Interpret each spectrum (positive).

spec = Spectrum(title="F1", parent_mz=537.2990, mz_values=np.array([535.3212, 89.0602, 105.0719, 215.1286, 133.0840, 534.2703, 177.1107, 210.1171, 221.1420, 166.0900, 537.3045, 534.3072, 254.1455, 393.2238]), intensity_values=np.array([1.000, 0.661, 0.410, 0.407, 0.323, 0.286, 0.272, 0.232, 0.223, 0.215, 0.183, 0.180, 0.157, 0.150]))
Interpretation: Low-mass fragments fit 89.0602 C4H9O2+. Often a marker: 89.0602 (polyethylene glycol unit); isomers are possible. No formula scored well. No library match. Elutes at 4.5 min.

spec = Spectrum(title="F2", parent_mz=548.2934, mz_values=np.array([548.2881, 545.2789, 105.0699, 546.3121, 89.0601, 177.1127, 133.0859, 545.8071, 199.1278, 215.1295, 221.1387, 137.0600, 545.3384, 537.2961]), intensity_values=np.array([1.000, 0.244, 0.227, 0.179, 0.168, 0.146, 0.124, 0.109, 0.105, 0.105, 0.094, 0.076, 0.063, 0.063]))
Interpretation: Low-mass fragments fit 137.0600 C8H9O2+, 105.0699 C8H9+, 89.0601 C4H9O2+. Often a marker: 89.0601 (polyethylene glycol unit); isomers are possible. No formula scored well. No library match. Elutes at 4.5 min.

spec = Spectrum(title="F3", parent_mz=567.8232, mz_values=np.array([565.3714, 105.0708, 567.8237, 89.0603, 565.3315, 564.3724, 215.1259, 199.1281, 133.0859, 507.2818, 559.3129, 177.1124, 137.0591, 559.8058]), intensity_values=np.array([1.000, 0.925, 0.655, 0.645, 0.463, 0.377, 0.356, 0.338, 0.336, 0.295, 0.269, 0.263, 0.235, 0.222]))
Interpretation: No formula scored well. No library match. Elutes at 4.5 min.

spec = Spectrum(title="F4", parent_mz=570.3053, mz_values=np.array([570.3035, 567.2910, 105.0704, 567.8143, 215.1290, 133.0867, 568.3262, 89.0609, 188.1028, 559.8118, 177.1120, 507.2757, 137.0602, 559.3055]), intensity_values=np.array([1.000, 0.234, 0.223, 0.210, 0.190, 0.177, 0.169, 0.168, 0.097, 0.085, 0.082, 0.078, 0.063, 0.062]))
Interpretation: Low-mass fragments fit 137.0602 C8H9O2+, 105.0704 C8H9+. No formula scored well. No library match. Elutes at 4.5 min.

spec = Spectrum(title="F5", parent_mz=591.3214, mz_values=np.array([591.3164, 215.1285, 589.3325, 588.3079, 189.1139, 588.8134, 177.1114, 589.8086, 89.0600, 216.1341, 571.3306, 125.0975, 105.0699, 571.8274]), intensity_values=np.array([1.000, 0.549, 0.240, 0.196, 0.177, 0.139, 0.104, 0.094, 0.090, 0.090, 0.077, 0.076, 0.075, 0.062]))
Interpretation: Low-mass fragments fit 105.0699 C8H9+, 89.0600 C4H9O2+. Often a marker: 89.0600 (polyethylene glycol unit); isomers are possible. No formula scored well. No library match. Elutes at 4.6 min.

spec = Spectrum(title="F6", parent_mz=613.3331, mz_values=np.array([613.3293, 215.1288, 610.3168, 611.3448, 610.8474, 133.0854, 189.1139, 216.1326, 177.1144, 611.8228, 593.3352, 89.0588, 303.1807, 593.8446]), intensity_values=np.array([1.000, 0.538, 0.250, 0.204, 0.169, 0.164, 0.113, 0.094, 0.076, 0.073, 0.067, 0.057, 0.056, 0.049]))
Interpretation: Low-mass fragments fit 89.0588 C4H9O2+. No formula scored well. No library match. Elutes at 4.6 min.

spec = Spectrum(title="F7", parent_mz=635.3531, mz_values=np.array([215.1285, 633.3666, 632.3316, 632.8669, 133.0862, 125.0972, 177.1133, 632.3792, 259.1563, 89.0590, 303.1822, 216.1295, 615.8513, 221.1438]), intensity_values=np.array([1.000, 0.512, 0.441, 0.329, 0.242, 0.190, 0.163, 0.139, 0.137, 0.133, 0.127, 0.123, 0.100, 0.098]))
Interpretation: Low-mass fragments fit 89.0590 C4H9O2+. No formula scored well. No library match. Elutes at 4.6 min.

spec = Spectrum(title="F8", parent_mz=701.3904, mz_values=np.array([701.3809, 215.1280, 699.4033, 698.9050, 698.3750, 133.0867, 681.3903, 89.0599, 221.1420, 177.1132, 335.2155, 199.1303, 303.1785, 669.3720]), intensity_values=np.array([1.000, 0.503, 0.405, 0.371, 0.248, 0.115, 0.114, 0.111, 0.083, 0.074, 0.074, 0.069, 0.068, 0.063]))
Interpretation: Low-mass fragments fit 89.0599 C4H9O2+. Often a marker: 89.0599 (polyethylene glycol unit); isomers are possible. No formula scored well. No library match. Elutes at 4.6 min.

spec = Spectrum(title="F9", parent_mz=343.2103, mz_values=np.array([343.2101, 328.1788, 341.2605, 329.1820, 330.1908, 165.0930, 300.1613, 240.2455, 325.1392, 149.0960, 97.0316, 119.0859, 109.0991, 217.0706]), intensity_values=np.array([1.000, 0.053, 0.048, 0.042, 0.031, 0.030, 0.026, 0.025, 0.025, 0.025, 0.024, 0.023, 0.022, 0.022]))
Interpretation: Tentative composition C16H32NaO6+. Another ion of the same compound would help confirm this. Elutes at 4.7 min.

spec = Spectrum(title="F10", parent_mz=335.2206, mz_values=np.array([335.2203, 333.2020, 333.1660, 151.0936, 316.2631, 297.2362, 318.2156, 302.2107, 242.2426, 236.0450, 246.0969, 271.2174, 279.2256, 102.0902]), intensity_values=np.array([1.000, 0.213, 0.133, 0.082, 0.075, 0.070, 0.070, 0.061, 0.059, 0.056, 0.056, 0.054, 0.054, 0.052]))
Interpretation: Tentative composition C20H31O4+. This scan alone may not settle the call. Elutes at 4.7 min.

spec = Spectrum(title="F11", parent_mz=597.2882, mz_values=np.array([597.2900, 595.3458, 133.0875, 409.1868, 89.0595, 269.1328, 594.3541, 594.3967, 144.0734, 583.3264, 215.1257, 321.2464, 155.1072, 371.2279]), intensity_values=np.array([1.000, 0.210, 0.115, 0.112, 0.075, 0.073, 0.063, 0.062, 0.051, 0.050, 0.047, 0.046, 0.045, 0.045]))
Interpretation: Tentative composition C28H46NaO12+. This scan alone may not settle the call. Elutes at 4.7 min.

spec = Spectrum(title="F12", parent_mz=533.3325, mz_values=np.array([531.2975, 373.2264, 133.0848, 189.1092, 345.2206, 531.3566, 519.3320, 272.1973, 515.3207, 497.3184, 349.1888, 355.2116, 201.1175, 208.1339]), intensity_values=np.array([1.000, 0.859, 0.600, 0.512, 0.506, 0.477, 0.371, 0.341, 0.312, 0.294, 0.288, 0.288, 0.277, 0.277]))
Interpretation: Tentative composition C27H49O10+. This scan alone may not settle the call. Elutes at 4.7 min.

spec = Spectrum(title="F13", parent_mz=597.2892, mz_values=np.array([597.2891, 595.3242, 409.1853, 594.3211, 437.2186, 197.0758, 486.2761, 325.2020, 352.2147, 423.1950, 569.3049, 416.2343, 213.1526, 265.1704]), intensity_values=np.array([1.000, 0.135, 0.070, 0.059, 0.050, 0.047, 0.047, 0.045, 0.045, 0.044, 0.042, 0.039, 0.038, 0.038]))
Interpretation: Tentative composition C28H46NaO12+. This scan alone may not settle the call. Elutes at 4.7 min.

spec = Spectrum(title="F14", parent_mz=575.3079, mz_values=np.array([227.1265, 539.2844, 557.2953, 387.2017, 573.3582, 171.1024, 573.3148, 213.1116, 397.2274, 415.2322, 401.2136, 521.2720, 369.1943, 558.3039]), intensity_values=np.array([1.000, 0.994, 0.931, 0.890, 0.555, 0.511, 0.501, 0.464, 0.417, 0.404, 0.398, 0.370, 0.342, 0.301]), label=["C12H19O4+", "C28H43O10+", "C28H45O11+", "C19H31O8+", "", "", "", "C11H17O4+", "", "C21H35O8+", "", "C28H41O9+", "", "C28H46O11+•"])
Interpretation: Tentative composition C28H47O12+. Elutes at 4.7 min.

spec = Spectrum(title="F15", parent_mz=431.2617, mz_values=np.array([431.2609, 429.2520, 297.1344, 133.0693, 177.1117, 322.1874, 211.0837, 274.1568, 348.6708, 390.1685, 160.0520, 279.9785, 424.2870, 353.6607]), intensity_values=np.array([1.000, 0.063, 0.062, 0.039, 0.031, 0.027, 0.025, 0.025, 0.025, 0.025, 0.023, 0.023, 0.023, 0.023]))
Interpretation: Tentative composition C20H40NaO8+. Another ion of the same compound would help confirm this. Elutes at 4.7 min.

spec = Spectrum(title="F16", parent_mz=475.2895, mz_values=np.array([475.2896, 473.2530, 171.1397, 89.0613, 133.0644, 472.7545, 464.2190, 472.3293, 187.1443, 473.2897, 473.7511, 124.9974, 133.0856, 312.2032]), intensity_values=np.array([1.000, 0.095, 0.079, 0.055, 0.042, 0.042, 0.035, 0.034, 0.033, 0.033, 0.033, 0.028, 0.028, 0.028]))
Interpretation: No formula scored well. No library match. Elutes at 4.8 min.

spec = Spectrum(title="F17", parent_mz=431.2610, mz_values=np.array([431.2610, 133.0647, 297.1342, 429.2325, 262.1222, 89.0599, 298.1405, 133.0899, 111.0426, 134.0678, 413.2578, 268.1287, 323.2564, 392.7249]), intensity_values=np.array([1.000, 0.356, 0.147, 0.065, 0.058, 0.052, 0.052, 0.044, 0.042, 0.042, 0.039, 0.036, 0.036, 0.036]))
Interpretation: Tentative composition C20H40NaO8+. Another ion of the same compound would help confirm this. Elutes at 4.8 min.

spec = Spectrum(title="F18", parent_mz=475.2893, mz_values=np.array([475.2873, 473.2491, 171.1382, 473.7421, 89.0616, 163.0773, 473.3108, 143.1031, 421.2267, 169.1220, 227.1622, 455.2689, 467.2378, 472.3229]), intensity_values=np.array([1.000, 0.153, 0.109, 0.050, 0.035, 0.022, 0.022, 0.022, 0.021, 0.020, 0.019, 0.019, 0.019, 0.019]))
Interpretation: Low-mass fragments fit 171.1382 C10H19O2+, 169.1220 C10H17O2+. No formula scored well. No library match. Elutes at 4.8 min.

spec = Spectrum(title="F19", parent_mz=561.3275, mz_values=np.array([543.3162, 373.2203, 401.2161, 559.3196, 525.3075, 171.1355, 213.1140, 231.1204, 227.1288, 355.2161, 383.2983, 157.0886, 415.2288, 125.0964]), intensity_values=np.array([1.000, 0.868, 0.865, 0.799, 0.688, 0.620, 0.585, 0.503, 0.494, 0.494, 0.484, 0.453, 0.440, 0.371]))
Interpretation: Neutral losses: H2O to 543.3162. Low-mass fragments fit 125.0964 C8H13O+. No formula scored well. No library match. Elutes at 4.8 min.

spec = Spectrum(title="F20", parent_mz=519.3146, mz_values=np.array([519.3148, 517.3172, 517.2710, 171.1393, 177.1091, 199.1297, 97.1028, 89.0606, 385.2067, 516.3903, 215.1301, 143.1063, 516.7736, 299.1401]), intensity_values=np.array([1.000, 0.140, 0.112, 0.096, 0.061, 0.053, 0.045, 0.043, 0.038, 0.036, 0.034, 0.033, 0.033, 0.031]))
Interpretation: Tentative composition C24H48NaO10+. Another ion of the same compound would help confirm this. Elutes at 4.8 min.

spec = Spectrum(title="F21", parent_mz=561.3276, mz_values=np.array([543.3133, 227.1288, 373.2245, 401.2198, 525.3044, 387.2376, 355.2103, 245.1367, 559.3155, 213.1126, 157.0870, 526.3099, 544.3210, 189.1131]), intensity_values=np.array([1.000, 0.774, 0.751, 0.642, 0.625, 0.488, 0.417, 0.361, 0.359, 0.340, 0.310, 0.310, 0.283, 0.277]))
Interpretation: Tentative composition C28H49O11+. Elutes at 4.8 min.

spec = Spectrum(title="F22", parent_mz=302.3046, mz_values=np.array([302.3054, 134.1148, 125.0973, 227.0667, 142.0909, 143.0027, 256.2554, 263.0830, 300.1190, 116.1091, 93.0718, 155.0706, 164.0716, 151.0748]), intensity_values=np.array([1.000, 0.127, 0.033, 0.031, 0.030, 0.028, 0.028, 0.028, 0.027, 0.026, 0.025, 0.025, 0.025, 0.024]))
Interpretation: Tentative composition C18H40NO2+. Elutes at 4.8 min.

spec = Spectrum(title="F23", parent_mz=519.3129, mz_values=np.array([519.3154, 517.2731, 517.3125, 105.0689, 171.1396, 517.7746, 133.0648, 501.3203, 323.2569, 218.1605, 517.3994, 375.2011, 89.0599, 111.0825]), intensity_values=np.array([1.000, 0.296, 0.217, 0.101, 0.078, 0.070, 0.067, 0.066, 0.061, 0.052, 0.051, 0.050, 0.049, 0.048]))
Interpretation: Tentative composition C24H48NaO10+. Another ion of the same compound would help confirm this. Elutes at 4.8 min.

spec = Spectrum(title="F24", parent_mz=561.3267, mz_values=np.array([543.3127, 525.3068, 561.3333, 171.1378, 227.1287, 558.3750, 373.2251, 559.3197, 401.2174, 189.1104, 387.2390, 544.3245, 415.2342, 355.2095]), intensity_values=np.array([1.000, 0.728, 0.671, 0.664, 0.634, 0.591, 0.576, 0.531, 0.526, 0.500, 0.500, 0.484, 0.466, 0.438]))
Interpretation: Low-mass fragments fit 171.1378 C10H19O2+. No formula scored well. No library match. Elutes at 4.8 min.

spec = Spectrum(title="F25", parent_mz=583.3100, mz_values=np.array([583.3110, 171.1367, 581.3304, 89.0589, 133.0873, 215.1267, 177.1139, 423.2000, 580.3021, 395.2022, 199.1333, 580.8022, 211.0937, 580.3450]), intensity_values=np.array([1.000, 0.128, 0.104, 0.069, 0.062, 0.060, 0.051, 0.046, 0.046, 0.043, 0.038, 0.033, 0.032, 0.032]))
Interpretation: Tentative composition C28H48NaO11+. Another ion of the same compound would help confirm this. Elutes at 4.8 min.

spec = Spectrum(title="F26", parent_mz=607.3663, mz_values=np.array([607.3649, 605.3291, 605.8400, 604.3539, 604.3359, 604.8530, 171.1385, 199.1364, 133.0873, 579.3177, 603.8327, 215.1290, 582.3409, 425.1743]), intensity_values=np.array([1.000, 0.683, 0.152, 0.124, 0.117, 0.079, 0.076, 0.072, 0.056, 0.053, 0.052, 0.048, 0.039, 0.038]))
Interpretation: Tentative composition C28H56NaO12+. Another ion of the same compound would help confirm this. Some main peaks are unassigned, so the spectrum may be mixed. Elutes at 4.8 min.

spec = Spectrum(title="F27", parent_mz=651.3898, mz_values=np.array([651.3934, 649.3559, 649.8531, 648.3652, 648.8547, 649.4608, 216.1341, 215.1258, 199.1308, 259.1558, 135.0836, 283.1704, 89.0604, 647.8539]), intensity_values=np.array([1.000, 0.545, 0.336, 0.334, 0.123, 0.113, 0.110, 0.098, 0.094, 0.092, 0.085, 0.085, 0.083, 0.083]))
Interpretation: Tentative composition C36H59O8S+. This scan alone may not settle the call. Elutes at 4.8 min.

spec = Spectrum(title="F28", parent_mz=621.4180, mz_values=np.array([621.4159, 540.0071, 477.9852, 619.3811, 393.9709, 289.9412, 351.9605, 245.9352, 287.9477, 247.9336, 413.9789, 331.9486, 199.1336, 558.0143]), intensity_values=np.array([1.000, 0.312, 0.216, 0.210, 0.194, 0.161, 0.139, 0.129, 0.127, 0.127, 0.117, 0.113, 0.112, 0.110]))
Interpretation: Ion formula C30H62NaO11+; adduct and structure open. Another ion of the same compound would help confirm this. Some main peaks are unassigned, so the spectrum may be mixed. Elutes at 4.8 min.

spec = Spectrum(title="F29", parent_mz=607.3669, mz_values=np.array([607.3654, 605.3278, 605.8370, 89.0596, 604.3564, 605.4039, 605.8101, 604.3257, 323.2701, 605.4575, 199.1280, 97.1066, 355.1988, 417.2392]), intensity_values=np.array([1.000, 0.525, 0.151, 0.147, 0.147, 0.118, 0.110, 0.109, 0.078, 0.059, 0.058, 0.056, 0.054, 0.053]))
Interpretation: Tentative composition C28H56NaO12+. Another ion of the same compound would help confirm this. Elutes at 4.9 min.
